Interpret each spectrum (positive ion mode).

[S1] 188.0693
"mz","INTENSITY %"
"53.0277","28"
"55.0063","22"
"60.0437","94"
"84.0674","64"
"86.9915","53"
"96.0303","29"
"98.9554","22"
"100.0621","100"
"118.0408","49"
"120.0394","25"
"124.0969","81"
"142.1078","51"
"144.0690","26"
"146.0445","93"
Low-mass fragments fit 60.0437 C2H6NO+.

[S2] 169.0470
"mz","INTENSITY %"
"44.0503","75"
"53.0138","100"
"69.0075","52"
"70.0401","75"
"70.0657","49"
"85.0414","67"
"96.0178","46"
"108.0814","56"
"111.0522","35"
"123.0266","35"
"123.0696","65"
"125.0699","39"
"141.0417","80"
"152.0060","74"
Low-mass fragments fit 96.0178 C3H2N3O+, 53.0138 C2HN2+.

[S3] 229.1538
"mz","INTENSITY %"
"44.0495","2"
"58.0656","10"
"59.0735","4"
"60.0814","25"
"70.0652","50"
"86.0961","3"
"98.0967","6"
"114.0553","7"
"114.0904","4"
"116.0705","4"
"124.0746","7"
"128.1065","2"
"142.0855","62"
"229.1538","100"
Tentatively Tmap, CC(C(=O)N1CCCC1C(=O)[O-])[N+](C)(C)C (C11H21N2O3, [M]+). Estimated probability 0.69.
Candidates for C11H20N2O3 [M]+, with the chance of each: Tmap, CC(C(=O)N1CCCC1C(=O)[O-])[N+](C)(C)C (69%); not listed (31%)
Peaks: 58.0656 C3H8N+; 60.0814 C3H10N+; 70.0652 C4H8N+; 86.0961 C5H12N+; 98.0967 C6H12N+; 114.0553 C5H8NO2+; 114.0904 C6H12NO+; 116.0705 C5H10NO2+; 124.0746 C7H10NO+; 142.0855 C7H12NO2+ loss of C4H9NO; 229.1538 C11H21N2O3+ (precursor)

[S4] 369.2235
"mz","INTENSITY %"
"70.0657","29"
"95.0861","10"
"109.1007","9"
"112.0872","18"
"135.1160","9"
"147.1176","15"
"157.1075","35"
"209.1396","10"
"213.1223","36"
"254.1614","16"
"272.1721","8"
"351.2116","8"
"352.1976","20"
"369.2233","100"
Likely H-arg-pro-pro-oh sulfate salt, NC(N)=NCCCC(N)C(=O)N1CCCC1C(=O)N1CCCC1C(=O)O or a close isomer (C16H28N6O4, [M+H]+). Estimated probability 0.73.
Candidates for C16H28N6O4 [M+H]+, with the chance of each: H-arg-pro-pro-oh sulfate salt, NC(N)=NCCCC(N)C(=O)N1CCCC1C(=O)N1CCCC1C(=O)O (73%); not listed (27%)
Peaks: 70.0657 C4H8N+; 95.0861 C7H11+; 109.1007 C8H13+; 112.0872 C5H10N3+; 135.1160 C10H15+; 147.1176 C11H15+; 157.1075 C6H13N4O+; 209.1396 C10H17N4O+; 213.1223 C10H17N2O3+; 254.1614 C11H20N5O2+; 272.1721 C11H22N5O3+ loss of C5H7NO; 351.2116 C16H27N6O3+ loss of H2O; 352.1976 C16H26N5O4+ loss of NH3; 369.2233 C16H29N6O4+ (precursor)

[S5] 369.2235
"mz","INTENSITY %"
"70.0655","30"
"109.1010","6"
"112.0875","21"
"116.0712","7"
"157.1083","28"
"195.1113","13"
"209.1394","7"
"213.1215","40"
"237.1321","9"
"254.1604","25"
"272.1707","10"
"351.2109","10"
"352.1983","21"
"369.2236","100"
Likely H-arg-pro-pro-oh sulfate salt, NC(N)=NCCCC(N)C(=O)N1CCCC1C(=O)N1CCCC1C(=O)O or a close isomer (C16H28N6O4, [M+H]+). Estimated probability 0.74.
Candidates for C16H28N6O4 [M+H]+, with the chance of each: H-arg-pro-pro-oh sulfate salt, NC(N)=NCCCC(N)C(=O)N1CCCC1C(=O)N1CCCC1C(=O)O (74%); not listed (26%)
Peaks: 70.0655 C4H8N+; 109.1010 C8H13+; 112.0875 C5H10N3+; 116.0712 C5H10NO2+; 157.1083 C6H13N4O+; 209.1394 C10H17N4O+; 254.1604 C11H20N5O2+; 272.1707 C11H22N5O3+ loss of C5H7NO; 351.2109 C16H27N6O3+ loss of H2O; 352.1983 C16H26N5O4+ loss of NH3; 369.2236 C16H29N6O4+ (precursor)

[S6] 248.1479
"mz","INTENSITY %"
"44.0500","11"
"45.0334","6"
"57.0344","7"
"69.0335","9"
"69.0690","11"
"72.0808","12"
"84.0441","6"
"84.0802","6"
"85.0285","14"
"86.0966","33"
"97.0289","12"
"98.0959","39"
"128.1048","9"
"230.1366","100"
Likely formula C11H21NO5 ([M+H]+, ion C11H22NO5+). Estimated probability 0.72.
Peaks: 44.0500 C2H6N+; 45.0334 C2H5O+; 57.0344 C3H5O+; 69.0335 C4H5O+; 69.0690 C5H9+; 72.0808 C4H10N+; 84.0441 C4H6NO+; 84.0802 C5H10N+; 85.0285 C4H5O2+; 86.0966 C5H12N+; 97.0289 C5H5O2+; 98.0959 C6H12N+; 230.1366 C11H20NO4+ loss of H2O

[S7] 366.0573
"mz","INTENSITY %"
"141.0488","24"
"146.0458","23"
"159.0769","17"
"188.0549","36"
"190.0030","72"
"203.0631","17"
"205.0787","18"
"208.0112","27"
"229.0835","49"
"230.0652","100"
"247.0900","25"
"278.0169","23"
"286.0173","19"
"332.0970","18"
Candidate ion formulas, none certain: C15H16N3O4S2+ (score 0.48, explains 87%).

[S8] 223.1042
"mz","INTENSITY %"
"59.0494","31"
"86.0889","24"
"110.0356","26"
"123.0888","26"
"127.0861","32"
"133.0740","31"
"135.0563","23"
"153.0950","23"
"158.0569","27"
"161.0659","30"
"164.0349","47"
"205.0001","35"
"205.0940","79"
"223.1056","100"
Losses from the precursor: H2O to 205.0940. Low-mass fragments fit 59.0494 C3H7O+.

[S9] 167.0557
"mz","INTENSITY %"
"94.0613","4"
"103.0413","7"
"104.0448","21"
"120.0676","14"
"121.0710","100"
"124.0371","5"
Composition C6H7N4O2+; not identified further. A better scan would help confirm this. Much of the strong signal is not assigned to this ion.

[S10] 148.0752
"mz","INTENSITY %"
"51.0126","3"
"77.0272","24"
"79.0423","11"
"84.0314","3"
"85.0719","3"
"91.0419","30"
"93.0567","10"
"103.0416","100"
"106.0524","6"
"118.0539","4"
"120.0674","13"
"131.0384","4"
Candidate ion formulas, none certain: C9H10NO+ (score 0.89, explains 46%). If right, neutral C9H9NO, [M+H]+.

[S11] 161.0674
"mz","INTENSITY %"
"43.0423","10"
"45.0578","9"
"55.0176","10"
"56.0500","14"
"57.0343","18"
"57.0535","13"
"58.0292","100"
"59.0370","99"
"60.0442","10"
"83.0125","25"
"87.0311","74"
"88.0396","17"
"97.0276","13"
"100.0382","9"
Low-mass fragments fit 88.0396 C3H6NO2+, 60.0442 C2H6NO+, 58.0292 C2H4NO+, 57.0343 C3H5O+, 56.0500 C3H6N+, 55.0176 C3H3O+. Candidate ion formulas, none certain: C4H9N4O3+ (score 0.25, explains 90%).

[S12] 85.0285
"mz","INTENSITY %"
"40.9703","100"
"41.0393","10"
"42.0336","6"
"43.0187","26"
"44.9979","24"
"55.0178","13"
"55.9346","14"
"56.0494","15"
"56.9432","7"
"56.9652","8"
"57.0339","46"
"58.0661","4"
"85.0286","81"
Best ion formula, uncertain: C4H5O2+. The call may need more than this one scan.

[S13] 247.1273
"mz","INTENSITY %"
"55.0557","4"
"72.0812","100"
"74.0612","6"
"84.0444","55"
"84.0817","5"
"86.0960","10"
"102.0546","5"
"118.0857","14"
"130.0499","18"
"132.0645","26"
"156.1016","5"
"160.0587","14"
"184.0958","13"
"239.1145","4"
Tentatively gamma-glutamylvaline, CC(C)C(NC(=O)CCC(N)C(=O)O)C(=O)O (C10H18N2O5, [M+H]+). Likely class: Carboxylic acids and derivatives. Estimated probability 0.67.
Candidates for C10H18N2O5 [M+H]+, with the chance of each: gamma-glutamylvaline, CC(C)C(NC(=O)CCC(N)C(=O)O)C(=O)O (67%); 2-amino-5-[[(1S)-1-carboxybutyl]amino]-5-oxopentanoic acid, CCCC(NC(=O)CCC(N)C(=O)O)C(=O)O (4%); not listed (29%)
Peaks: 72.0812 C4H10N+; 84.0444 C4H6NO+; 84.0817 C5H10N+; 86.0960 C5H12N+; 102.0546 C4H8NO2+; 118.0857 C5H12NO2+; 130.0499 C5H8NO3+; 132.0645 C5H10NO3+; 156.1016 C8H14NO2+ loss of C2H5NO3; 184.0958 C9H14NO3+ loss of CH5NO2

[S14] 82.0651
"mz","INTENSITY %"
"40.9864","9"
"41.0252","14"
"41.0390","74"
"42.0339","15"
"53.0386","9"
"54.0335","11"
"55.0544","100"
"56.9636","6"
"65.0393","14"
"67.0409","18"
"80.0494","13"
Best ion formula, uncertain: C5H8N+. The call may need more than this one scan. Estimated probability 0.79.
Peaks: 41.0390 C3H5+ loss of C2H3N; 42.0339 C2H4N+ loss of C3H4; 53.0386 C4H5+ loss of CH3N; 54.0335 C3H4N+ loss of C2H4; 55.0544 C4H7+ loss of HCN; 65.0393 C5H5+ loss of NH3

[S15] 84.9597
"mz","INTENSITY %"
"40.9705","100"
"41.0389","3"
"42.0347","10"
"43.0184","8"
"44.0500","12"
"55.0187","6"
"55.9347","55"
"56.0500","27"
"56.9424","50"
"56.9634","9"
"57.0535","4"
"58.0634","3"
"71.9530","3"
Likely inorganic or metal-containing ion. Estimated probability 0.80.

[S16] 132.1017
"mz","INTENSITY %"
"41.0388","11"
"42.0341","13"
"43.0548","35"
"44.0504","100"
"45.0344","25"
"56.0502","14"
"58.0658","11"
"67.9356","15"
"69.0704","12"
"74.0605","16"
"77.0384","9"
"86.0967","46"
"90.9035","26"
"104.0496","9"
Likely Leucine, CC(C)CC(N)C(=O)O or a close isomer (C6H13NO2, [M+H]+). Estimated probability 0.75.
Candidates for C6H13NO2 [M+H]+, with the chance of each: Leucine, CC(C)CC(N)C(=O)O (75%); not listed (25%)
Peaks: 41.0388 C3H5+ loss of C3H9NO2; 42.0341 C2H4N+ loss of C4H10O2; 43.0548 C3H7+ loss of C3H7NO2; 44.0504 C2H6N+ loss of C4H8O2; 45.0344 C2H5O+ loss of C4H9NO; 56.0502 C3H6N+ loss of C3H8O2; 58.0658 C3H8N+ loss of C3H6O2; 69.0704 C5H9+ loss of CH5NO2; 74.0605 C3H8NO+ loss of C3H6O; 86.0967 C5H12N+ loss of CH2O2

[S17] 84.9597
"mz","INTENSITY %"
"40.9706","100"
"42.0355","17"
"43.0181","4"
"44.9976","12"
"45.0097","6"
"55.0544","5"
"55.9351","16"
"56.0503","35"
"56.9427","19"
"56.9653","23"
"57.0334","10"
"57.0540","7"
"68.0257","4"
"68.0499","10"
Losses from the precursor: CO to 56.9653, CO2 to 40.9706.

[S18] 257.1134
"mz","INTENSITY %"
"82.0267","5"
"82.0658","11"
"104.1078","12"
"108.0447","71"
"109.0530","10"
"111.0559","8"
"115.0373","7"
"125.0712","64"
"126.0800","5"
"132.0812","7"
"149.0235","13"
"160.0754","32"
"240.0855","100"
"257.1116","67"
Tentatively 1-(beta-Ribofuranosyl)-1,4-dihydronicotinamide, NC(=O)C1=CN(C2OC(CO)C(O)C2O)C=CC1 (C11H16N2O5, [M+H]+). Estimated probability 0.54.
Candidates for C11H16N2O5 [M+H]+, with the chance of each: 1-(beta-Ribofuranosyl)-1,4-dihydronicotinamide, NC(=O)C1=CN(C2OC(CO)C(O)C2O)C=CC1 (54%); NC(=O)C1=CN(C2(O)COC(CO)C2O)C=CC1 (3%); not listed (43%)
Peaks: 82.0658 C5H8N+; 104.1078 C5H14NO+; 108.0447 C6H6NO+; 109.0530 C6H7NO+•; 111.0559 C5H7N2O+; 125.0712 C6H9N2O+; 132.0812 C9H10N+; 149.0235 C8H5O3+; 160.0754 C10H10NO+ loss of CH7NO4; 240.0855 C11H14NO5+ loss of NH3; 257.1116 C11H17N2O5+ (precursor)

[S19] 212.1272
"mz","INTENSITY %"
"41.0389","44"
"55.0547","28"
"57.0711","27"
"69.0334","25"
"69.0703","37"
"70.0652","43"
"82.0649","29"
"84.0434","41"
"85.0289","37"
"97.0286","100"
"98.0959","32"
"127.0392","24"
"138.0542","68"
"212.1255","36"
Best ion formula, uncertain: C11H18NO3+. Another ion of the same compound would help confirm this. Estimated probability 0.53.
Peaks: 41.0389 C3H5+; 55.0547 C4H7+; 69.0334 C4H5O+; 69.0703 C5H9+; 70.0652 C4H8N+; 82.0649 C5H8N+; 84.0434 C4H6NO+; 85.0289 C4H5O2+; 97.0286 C5H5O2+; 98.0959 C6H12N+; 127.0392 C6H7O3+ loss of C5H11N; 138.0542 C7H8NO2+ loss of C4H10O; 212.1255 C11H18NO3+ (precursor)

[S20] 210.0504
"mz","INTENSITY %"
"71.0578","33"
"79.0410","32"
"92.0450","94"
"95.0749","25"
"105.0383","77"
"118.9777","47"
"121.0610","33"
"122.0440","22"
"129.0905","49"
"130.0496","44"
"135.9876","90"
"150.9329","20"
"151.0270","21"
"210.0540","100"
Low-mass fragments fit 130.0496 C5H8NO3+.

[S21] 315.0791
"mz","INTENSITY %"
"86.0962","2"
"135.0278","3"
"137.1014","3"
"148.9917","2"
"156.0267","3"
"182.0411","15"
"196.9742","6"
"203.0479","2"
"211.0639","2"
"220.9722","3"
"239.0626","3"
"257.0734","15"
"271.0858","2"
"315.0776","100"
Tentatively EDTA, O=C(O)CN(CCN(CC(=O)O)CC(=O)O)CC(=O)O (C10H16N2O8, [M+Na]+). Estimated probability 0.56.
Candidates for C10H16N2O8 [M+Na]+, with the chance of each: EDTA, O=C(O)CN(CCN(CC(=O)O)CC(=O)O)CC(=O)O (56%); not listed (44%)
Peaks: 86.0962 C5H12N+; 135.0278 C4H7O5+; 156.0267 C4H7NNaO4+; 182.0411 C6H9NNaO4+; 239.0626 C8H12N2NaO5+ loss of C2H4O3; 257.0734 C8H14N2NaO6+ loss of C2H2O2; 315.0776 C10H16N2NaO8+ (precursor)

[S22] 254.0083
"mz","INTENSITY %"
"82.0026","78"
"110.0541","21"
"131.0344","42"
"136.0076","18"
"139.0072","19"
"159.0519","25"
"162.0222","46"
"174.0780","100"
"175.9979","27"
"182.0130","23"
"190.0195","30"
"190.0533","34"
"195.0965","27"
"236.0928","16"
No confident match or formula.

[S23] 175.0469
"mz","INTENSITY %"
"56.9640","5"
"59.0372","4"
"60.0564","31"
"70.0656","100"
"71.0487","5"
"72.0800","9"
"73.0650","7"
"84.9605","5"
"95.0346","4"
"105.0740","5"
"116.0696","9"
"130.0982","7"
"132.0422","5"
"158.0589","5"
Not annotated.

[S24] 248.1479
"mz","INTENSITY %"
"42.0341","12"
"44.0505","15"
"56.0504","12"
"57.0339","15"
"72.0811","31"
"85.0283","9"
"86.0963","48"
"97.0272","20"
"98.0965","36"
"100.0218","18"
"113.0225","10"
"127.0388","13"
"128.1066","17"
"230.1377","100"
Likely formula C11H21NO5 ([M+H]+, ion C11H22NO5+). Estimated probability 0.72.
Peaks: 42.0341 C2H4N+; 44.0505 C2H6N+; 56.0504 C3H6N+; 57.0339 C3H5O+; 72.0811 C4H10N+; 85.0283 C4H5O2+; 86.0963 C5H12N+; 97.0272 C5H5O2+; 98.0965 C6H12N+; 113.0225 C5H5O3+; 127.0388 C6H7O3+; 128.1066 C7H14NO+; 230.1377 C11H20NO4+ loss of H2O

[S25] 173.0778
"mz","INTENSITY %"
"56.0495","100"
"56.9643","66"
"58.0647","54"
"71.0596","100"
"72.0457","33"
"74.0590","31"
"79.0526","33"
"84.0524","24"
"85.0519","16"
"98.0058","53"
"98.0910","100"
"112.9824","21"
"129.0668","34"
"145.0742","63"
Low-mass fragments fit 71.0596 C3H7N2+, 56.0495 C3H6N+.

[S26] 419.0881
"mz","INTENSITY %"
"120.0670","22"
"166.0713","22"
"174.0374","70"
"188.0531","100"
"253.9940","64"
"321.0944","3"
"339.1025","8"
Candidate ion formulas, none certain: C17H20N2NaO7S+ (score 0.15, explains 98%).

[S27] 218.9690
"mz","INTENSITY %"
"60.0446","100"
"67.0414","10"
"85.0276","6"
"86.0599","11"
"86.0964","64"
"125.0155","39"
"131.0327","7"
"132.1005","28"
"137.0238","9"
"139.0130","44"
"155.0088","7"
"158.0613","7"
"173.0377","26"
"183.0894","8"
Losses from the precursor: SO3 to 139.0130. Low-mass fragments fit 139.0130 C5H3N2O3+.

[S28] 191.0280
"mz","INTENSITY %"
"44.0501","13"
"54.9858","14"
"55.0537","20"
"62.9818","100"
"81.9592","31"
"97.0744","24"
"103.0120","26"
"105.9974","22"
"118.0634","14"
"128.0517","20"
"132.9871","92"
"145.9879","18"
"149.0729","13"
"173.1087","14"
Not annotated.

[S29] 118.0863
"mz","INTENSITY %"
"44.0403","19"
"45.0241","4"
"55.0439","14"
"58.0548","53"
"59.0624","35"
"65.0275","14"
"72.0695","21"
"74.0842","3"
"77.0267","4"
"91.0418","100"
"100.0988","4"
Composition C5H12NO2+; not identified further. Much of the strong signal is not assigned to this ion.

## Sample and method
Sample origin: Homo sapiens
MS platform: 6545 Q-TOF LC/MS
Title: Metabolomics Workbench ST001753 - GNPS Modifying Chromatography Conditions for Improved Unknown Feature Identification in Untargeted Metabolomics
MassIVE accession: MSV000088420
